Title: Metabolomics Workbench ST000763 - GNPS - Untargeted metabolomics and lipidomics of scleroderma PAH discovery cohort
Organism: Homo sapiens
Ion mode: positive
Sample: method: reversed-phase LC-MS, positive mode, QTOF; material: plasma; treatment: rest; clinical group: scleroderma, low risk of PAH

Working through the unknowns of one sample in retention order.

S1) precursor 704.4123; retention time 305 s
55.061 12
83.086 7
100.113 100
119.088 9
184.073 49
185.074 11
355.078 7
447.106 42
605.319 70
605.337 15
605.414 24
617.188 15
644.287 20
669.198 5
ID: Low-mass fragments fit 100.113 C6H14N+, 83.086 C6H11+.

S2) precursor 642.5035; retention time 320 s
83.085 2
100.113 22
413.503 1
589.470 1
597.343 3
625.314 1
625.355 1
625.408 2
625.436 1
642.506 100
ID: Candidate ion formulas, none certain: C47H64N+ 0.12. Low-mass fragments fit 100.113 C6H14N+, 83.085 C6H11+.

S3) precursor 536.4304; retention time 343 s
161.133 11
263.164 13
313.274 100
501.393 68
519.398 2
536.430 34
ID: Candidate ion formulas, none certain: C32H58NO5+ 0.84. Assuming C32H58NO5+: fragments: 501.393 C32H53O4+, 313.274 C19H37O3+, 263.164 C16H23O3+, 161.133 C12H17+.

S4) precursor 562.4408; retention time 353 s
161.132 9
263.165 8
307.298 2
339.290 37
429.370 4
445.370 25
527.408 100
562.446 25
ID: Tentative composition C34H60NO5+. A better scan would help confirm this.
Peak formulas, by exact mass: 161.132 C12H17+; 263.165 C16H23O3+; 339.290 C21H39O3+; 445.370 C29H49O3+; 527.408 C34H55O4+ loss of H2O + NH3; 562.446 C34H60NO5+ precursor

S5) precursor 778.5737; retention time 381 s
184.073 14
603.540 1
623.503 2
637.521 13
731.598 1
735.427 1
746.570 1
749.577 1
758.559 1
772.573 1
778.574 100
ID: Tentative composition C45H81NO7P+. This spectrum alone may not be enough to confirm it.
Peak formulas, by exact mass: 184.073 C5H15NO4P+; 778.574 C45H81NO7P+ precursor

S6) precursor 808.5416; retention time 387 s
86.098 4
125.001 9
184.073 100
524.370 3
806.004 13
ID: Tentative composition C45H79NO9P+.
Peak formulas, by exact mass: 125.001 C2H6O4P+; 184.073 C5H15NO4P+

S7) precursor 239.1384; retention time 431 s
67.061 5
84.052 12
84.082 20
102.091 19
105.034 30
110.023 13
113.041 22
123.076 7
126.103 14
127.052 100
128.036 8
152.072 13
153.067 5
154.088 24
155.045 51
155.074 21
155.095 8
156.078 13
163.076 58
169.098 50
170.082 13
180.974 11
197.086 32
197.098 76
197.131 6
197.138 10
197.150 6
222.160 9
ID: Low-mass fragments fit 170.082 C8H12NO3+, 128.036 C5H6NO3+.

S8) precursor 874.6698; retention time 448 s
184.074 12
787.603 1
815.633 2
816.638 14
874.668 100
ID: Tentative composition C52H93NO7P+. A better scan would help confirm this.
Peak formulas, by exact mass: 184.074 C5H15NO4P+; 787.603 C48H84O6P+ loss of C4H9NO; 815.633 C50H88O6P+ loss of C2H5NO; 816.638 C50H89O6P+•; 874.668 C52H93NO7P+ precursor

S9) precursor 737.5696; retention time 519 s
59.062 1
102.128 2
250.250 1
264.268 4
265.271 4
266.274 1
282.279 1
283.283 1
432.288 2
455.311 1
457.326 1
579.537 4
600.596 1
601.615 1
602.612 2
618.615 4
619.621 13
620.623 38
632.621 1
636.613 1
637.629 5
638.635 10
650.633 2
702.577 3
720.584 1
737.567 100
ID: Composition C45H78NaO6+; not identified further. Another ion of the same compound would help confirm this.

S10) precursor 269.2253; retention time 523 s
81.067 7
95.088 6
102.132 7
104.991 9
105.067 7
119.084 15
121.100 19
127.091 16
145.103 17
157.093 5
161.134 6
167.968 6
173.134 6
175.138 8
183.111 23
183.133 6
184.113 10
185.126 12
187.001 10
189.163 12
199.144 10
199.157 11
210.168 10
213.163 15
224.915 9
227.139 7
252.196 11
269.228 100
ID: Losses from the precursor: C4H8 to 213.163.

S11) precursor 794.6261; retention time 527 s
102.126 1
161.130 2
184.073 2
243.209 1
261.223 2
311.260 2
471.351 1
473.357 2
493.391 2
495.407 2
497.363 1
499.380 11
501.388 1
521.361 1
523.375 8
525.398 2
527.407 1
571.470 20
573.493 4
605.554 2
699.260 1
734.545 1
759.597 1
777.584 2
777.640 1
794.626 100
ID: Tentative composition C50H84NO6+.
Peak formulas, by exact mass: 261.223 C18H29O+; 311.260 C19H35O3+; 471.351 C30H47O4+; 493.391 C30H53O5+; 495.407 C30H55O5+; 497.363 C32H49O4+; 499.380 C32H51O4+; 525.398 C34H53O4+; 571.470 C37H63O4+; 605.554 C39H73O4+; 794.626 C50H84NO6+ precursor

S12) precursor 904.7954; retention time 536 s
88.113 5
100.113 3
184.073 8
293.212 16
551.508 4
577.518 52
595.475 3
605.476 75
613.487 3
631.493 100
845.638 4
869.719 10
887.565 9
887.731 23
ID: Tentative composition C56H106NO7+.
Peak formulas, by exact mass: 293.212 C18H29O3+; 551.508 C35H67O4+; 577.518 C37H69O4+; 605.476 C37H65O6+

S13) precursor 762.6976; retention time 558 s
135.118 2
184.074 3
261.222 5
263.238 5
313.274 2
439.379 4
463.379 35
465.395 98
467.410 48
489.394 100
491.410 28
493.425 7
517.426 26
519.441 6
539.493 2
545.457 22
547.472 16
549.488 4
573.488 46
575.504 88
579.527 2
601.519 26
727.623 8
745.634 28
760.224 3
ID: Tentative composition C48H92NO5+.
Peak formulas, by exact mass: 261.222 C18H29O+; 263.238 C18H31O+; 463.379 C29H51O4+; 465.395 C29H53O4+; 467.410 C29H55O4+; 491.410 C31H55O4+; 493.425 C31H57O4+; 519.441 C33H59O4+; 547.472 C35H63O4+; 549.488 C35H65O4+; 575.504 C37H67O4+

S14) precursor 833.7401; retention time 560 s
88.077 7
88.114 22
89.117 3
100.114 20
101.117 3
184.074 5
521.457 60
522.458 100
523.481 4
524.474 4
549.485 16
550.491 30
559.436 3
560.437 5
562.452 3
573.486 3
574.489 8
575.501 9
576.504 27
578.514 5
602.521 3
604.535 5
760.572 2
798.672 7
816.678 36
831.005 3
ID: Tentative composition C52H98NO6+. What was isolated is the M+1 isotope of that ion.

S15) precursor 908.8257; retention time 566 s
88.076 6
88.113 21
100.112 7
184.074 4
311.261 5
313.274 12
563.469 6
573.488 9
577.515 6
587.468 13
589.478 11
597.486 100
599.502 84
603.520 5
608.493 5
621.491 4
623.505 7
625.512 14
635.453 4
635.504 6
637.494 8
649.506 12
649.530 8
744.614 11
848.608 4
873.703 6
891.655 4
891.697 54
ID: Low-mass fragments fit 100.112 C6H14N+, 88.113 C5H14N+, 88.076 C4H10NO+.

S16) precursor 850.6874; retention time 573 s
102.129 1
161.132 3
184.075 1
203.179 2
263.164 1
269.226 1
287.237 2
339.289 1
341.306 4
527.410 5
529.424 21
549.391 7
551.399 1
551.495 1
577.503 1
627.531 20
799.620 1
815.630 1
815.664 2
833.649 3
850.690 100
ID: Tentative composition C54H92NO6+.
Peak formulas, by exact mass: 161.132 C12H17+; 203.179 C15H23+; 263.164 C16H23O3+; 269.226 C20H29+; 287.237 C20H31O+; 341.306 C21H41O3+; 527.410 C34H55O4+; 529.424 C34H57O4+; 850.690 C54H92NO6+ precursor

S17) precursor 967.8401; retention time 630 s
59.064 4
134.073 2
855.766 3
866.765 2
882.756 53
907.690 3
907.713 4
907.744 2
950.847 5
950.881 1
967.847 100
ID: Tentative composition C61H111N2O6+. Another ion of the same compound would help confirm this.
Peak formulas, by exact mass: 855.766 C59H99O3+; 882.756 C56H100NO6+ loss of C5H11N; 967.847 C61H111N2O6+ precursor

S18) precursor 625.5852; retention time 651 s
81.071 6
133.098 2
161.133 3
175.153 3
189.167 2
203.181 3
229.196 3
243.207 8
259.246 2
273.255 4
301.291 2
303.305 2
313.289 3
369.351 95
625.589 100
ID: Candidate ion formulas, none certain: C38H77N2O4+ 0.62. Assuming C38H77N2O4+: fragment formulas: 369.351 C22H45N2O2+, 273.255 C15H33N2O2+, 243.207 C13H27N2O2+, 81.071 C6H9+.

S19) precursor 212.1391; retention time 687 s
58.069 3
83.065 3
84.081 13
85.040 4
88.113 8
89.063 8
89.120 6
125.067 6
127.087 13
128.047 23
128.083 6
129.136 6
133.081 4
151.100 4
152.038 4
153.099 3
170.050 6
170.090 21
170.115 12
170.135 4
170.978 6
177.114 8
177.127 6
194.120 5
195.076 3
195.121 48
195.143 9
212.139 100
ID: Low-mass fragments fit 88.113 C5H14N+, 85.040 C3H5N2O+, 84.081 C5H10N+.
